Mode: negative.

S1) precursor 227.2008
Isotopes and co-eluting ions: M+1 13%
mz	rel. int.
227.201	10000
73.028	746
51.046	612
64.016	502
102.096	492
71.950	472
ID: Ion formula probably C14H27O2-. Eluted at 1666 s. CE 35.

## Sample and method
Species: Mus musculus
MS platform: Thermo Q Exactive Orbitrap
Preparation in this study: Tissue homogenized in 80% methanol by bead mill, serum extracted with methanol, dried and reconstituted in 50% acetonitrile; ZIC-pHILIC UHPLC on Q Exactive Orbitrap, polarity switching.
Material: fetal brain
Genotype: Akita diabetic dam
Time: embryonic day 18
Treatment: 13C-glucose infusion of dam for 3 hours
Health: diabetic pregnancy (hyperglycemic)
Dataset: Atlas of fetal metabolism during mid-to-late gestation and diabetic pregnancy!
